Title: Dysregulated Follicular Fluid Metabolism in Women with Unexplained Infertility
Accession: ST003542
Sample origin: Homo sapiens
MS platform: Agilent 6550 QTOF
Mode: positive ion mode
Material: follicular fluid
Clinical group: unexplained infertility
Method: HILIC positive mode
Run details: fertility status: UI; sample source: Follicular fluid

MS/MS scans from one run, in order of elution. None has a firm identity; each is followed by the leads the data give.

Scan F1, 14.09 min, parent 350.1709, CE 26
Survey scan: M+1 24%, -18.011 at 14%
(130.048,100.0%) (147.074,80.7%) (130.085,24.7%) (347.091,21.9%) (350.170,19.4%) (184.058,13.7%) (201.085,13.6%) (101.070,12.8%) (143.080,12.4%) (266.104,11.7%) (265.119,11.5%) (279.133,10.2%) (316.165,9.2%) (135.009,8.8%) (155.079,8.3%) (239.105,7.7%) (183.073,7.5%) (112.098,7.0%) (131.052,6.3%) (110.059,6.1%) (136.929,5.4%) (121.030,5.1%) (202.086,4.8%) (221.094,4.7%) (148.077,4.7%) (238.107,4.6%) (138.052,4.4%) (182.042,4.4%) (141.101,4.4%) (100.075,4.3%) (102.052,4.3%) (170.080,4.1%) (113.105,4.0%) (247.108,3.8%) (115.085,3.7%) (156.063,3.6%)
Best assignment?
Fragments with one fitting formula: 147.074 C5H11N2O3+, 143.080 C6H11N2O2+, 130.048 C5H8NO3+, 101.070 C4H9N2O+.

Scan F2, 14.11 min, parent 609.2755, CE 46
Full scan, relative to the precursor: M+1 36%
(195.063,100.0%) [C10H11O4+] (174.090,72.5%) [C11H12NO+] (164.928,43.9%) (395.193,40.3%) [C23H27N2O4+] (384.789,35.4%) (143.080,25.7%) [C6H11N2O2+] (362.806,25.3%) (266.105,22.8%) (155.079,17.9%) (396.195,17.4%) (368.809,15.5%) (127.085,14.0%) [C6H11N2O+] (196.065,12.9%) (238.109,12.5%) [C15H14N2O+•] (231.040,12.2%) (397.208,11.9%) [C23H29N2O4+] (280.118,11.6%) [C17H16N2O2+•] (365.183,11.5%) [C22H25N2O3+] (167.068,11.4%) [C9H11O3+] (141.101,11.2%) [C7H13N2O+] (157.095,11.0%) [C7H13N2O2+] (198.121,10.7%) (162.087,10.4%) (129.101,10.0%) [C6H13N2O+] (282.839,9.7%) (266.879,9.5%) (175.092,9.4%) (366.187,8.9%) [C19H28NO6+] (192.100,8.4%) [C11H14NO2+] (130.048,8.0%) [C5H8NO3+] (212.137,8.0%) (214.114,8.0%) (320.824,7.9%) (169.094,7.8%) (244.894,7.8%) (135.008,7.7%)
What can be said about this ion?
[M+H]+ of C33H40N2O9; best candidate, uncertain: Reserpine, COC(=O)C1C2CC3c4[nH]c5cc(OC)ccc5c4CCN3CC2CC(OC(=O)c2cc(OC)c(OC)c(OC)c2)C1OC.
Candidates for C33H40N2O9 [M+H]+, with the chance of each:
  Reserpine, COC(=O)C1C2CC3c4[nH]c5cc(OC)ccc5c4CCN3CC2CC(OC(=O)c2cc(OC)c(OC)c(OC)c2)C1OC, p=61%
  Methoserpidine, COC(=O)C1C2CC3c4[nH]c5ccc(OC)cc5c4CCN3CC2CC(OC(=O)c2cc(OC)c(OC)c(OC)c2)C1OC, p=12%
  other, p=27%

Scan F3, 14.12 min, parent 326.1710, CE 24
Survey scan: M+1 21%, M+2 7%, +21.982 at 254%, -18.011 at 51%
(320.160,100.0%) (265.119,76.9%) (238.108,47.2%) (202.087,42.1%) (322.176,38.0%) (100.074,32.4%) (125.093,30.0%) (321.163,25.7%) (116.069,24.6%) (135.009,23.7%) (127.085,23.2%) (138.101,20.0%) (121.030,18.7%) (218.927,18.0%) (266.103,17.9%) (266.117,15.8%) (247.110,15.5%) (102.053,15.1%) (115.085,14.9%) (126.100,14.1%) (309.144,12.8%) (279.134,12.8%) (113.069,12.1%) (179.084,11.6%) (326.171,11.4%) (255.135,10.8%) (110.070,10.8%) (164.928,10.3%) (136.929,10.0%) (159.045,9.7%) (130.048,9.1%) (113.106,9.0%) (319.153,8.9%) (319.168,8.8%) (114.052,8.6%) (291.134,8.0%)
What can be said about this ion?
Losses from the precursor: NH3 to 309.144. Fragments with one fitting formula: 138.101 C7H12N3+, 130.048 C5H8NO3+, 116.069 C5H10NO2+, 115.085 C5H11N2O+, 113.106 C6H13N2+, 113.069 C5H9N2O+, 110.070 C5H8N3+.

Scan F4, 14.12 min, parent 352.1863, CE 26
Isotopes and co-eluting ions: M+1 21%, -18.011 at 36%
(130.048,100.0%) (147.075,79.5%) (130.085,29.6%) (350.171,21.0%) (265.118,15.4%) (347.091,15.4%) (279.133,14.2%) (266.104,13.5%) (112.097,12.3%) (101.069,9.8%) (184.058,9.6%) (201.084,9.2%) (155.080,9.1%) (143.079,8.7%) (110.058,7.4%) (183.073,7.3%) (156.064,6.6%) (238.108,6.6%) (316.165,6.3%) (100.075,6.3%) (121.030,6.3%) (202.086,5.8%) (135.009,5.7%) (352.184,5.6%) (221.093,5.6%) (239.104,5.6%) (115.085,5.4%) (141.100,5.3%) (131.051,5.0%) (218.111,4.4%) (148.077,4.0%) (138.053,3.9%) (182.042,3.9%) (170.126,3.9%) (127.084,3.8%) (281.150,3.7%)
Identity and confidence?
Fragments with one fitting formula: 147.075 C5H11N2O3+, 130.048 C5H8NO3+, 115.085 C5H11N2O+, 101.069 C4H9N2O+.

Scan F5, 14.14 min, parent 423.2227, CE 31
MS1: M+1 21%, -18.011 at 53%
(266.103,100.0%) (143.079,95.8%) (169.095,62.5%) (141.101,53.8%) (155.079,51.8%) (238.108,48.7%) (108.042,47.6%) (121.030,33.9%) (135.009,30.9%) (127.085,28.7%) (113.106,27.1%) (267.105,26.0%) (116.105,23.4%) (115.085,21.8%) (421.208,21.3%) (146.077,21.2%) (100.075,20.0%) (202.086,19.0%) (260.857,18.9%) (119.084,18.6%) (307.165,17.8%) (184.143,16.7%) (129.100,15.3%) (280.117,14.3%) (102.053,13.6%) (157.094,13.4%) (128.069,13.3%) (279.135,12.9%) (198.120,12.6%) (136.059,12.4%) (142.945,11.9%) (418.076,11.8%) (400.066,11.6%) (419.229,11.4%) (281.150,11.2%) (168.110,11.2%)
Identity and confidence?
Fragments with one fitting formula: 143.079 C6H11N2O2+, 119.084 C9H11+, 113.106 C6H13N2+, 100.075 C5H10NO+.

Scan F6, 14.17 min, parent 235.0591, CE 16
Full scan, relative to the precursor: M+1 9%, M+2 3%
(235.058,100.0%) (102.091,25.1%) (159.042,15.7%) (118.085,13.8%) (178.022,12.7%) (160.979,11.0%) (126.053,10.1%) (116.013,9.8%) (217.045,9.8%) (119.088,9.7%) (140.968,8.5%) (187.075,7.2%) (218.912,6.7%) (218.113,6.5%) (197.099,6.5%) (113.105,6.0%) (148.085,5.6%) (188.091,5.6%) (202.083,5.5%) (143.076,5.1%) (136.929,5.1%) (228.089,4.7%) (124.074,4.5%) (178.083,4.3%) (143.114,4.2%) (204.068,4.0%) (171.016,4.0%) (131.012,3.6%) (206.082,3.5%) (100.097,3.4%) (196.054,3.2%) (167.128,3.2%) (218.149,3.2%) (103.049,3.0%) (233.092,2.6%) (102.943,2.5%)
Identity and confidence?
Fragments with one fitting formula: 118.085 C5H12NO2+, 103.049 C3H7N2O2+, 102.091 C5H12NO+.

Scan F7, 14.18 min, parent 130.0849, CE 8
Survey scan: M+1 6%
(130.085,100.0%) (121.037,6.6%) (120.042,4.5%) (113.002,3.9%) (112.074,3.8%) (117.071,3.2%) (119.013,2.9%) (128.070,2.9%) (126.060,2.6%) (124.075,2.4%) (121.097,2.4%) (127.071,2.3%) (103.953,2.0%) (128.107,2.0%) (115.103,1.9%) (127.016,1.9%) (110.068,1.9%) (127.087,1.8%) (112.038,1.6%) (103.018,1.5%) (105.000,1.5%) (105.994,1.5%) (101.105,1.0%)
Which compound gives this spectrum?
Tentative composition C6H12NO2+. A better scan would help confirm this.

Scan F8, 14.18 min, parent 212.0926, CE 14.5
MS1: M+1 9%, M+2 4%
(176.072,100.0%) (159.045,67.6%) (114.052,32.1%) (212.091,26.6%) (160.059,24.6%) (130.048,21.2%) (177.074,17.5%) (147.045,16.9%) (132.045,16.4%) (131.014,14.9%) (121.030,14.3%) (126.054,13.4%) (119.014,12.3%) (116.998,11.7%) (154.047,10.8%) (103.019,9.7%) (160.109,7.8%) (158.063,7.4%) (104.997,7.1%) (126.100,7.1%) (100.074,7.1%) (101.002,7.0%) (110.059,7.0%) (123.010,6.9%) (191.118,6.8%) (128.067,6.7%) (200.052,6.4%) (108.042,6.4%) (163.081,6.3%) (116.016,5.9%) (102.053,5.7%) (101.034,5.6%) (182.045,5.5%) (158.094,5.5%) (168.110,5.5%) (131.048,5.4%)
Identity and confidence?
Losses from the precursor: 2 H2O to 176.072, C3H9NO2 to 121.030.

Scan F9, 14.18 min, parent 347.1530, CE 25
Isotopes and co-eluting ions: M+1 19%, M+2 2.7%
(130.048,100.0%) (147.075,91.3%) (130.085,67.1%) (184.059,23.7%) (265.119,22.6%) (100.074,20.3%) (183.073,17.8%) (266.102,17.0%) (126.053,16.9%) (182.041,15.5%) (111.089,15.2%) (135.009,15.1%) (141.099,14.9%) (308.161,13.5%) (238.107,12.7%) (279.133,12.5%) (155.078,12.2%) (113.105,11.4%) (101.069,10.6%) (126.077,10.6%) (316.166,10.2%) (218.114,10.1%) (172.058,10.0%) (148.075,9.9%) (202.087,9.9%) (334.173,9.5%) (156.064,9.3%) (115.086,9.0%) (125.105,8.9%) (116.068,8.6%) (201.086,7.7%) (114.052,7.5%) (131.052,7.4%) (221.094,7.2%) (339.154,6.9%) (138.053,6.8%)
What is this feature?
Fragments with one fitting formula: 147.075 C5H11N2O3+, 130.048 C5H8NO3+, 115.086 C5H11N2O+, 101.069 C4H9N2O+.

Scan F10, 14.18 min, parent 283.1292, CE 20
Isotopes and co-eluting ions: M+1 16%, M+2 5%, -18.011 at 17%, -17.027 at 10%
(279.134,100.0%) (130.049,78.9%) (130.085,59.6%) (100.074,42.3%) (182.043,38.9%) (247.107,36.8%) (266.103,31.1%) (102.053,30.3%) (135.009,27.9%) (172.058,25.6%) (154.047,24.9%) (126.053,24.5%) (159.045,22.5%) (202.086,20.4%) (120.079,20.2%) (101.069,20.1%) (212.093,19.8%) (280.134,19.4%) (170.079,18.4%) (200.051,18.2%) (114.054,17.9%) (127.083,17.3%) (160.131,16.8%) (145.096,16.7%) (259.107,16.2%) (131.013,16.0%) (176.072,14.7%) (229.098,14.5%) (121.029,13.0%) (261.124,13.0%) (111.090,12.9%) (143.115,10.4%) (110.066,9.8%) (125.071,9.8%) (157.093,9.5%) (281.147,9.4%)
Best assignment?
Tentative composition C10H23N2O5S+. A better scan would help confirm this.

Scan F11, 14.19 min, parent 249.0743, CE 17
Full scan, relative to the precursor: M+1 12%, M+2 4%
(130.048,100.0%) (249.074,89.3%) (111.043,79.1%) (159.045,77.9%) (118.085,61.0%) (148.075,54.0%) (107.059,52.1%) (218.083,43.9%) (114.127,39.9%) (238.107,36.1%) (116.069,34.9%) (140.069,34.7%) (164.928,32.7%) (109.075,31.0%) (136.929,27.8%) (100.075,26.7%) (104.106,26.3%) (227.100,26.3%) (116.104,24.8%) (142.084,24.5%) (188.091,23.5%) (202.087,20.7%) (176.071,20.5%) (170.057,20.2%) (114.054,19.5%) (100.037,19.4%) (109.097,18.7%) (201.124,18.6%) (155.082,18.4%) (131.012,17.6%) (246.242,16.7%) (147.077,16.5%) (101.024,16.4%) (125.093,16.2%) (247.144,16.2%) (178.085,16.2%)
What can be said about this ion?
Fragments with one fitting formula: 130.048 C5H8NO3+, 118.085 C5H12NO2+, 116.069 C5H10NO2+, 114.054 C5H8NO2+, 109.075 C6H9N2+, 107.059 C6H7N2+, 104.106 C5H14NO+.

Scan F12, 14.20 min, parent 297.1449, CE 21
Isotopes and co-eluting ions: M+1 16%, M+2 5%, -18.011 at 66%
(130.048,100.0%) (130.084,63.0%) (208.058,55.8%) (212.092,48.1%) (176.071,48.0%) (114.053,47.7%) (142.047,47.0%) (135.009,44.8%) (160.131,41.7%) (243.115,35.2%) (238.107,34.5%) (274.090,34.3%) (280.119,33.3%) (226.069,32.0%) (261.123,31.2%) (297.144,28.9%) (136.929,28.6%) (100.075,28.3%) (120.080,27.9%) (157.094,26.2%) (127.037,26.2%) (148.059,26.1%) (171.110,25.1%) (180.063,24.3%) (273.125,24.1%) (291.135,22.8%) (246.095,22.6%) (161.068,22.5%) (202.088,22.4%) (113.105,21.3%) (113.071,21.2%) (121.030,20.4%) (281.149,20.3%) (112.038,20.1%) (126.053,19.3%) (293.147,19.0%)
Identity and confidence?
Losses from the precursor: NH3 to 280.119, 2 H2O to 261.123. Fragments with one fitting formula: 130.048 C5H8NO3+, 120.080 C8H10N+, 113.071 C5H9N2O+, 112.038 C5H6NO2+, 100.075 C5H10NO+.

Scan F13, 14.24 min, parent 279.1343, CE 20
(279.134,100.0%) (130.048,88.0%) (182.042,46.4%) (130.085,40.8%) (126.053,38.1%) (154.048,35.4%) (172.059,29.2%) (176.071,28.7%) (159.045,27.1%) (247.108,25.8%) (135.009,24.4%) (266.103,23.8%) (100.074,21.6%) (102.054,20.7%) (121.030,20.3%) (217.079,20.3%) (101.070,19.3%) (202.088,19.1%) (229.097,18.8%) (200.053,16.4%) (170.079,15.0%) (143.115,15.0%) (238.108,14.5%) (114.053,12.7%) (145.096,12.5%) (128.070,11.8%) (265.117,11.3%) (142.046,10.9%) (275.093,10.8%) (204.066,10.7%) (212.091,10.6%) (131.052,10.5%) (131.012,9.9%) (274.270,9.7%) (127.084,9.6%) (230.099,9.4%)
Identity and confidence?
Losses from the precursor: CH4O to 247.108. Fragments with one fitting formula: 145.096 C6H13N2O2+, 130.048 C5H8NO3+, 128.070 C6H10NO2+, 114.053 C5H8NO2+, 102.054 C4H8NO2+, 101.070 C4H9N2O+.

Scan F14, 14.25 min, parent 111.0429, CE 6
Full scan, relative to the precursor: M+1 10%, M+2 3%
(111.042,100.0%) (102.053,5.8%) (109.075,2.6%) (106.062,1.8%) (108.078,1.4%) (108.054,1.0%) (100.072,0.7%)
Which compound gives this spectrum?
No annotation.

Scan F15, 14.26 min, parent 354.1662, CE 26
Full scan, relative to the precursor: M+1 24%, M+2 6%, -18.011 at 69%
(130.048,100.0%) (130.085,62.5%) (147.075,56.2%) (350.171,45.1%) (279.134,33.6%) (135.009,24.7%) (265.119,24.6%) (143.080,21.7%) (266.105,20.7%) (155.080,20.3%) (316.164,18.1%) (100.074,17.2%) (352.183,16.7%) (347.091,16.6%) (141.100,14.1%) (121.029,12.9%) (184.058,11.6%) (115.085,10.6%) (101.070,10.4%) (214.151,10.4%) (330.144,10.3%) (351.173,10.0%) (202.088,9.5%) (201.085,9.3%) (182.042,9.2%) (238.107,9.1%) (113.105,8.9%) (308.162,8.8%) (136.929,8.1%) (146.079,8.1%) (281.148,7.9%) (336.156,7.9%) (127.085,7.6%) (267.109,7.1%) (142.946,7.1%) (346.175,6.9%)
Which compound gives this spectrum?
Losses from the precursor: C2H5NO2 to 279.134. Fragments with one fitting formula: 147.075 C5H11N2O3+, 146.079 C6H12NO3+, 143.080 C6H11N2O2+, 130.048 C5H8NO3+, 115.085 C5H11N2O+, 101.070 C4H9N2O+.

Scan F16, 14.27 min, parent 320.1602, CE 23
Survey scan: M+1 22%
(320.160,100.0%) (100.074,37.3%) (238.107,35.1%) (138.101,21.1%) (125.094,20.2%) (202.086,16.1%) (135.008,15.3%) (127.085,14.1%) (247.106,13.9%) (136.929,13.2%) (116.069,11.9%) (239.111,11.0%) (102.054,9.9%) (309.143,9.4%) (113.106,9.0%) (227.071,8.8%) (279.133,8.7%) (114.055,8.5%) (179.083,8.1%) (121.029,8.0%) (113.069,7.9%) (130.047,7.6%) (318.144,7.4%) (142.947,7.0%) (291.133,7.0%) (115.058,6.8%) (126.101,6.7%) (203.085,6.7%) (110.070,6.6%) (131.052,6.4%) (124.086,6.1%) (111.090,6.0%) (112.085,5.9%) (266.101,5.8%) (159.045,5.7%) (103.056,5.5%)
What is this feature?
Fragments with one fitting formula: 126.101 C6H12N3+, 124.086 C6H10N3+, 116.069 C5H10NO2+, 114.055 C5H8NO2+, 113.106 C6H13N2+, 113.069 C5H9N2O+, 110.070 C5H8N3+, 102.054 C4H8NO2+.
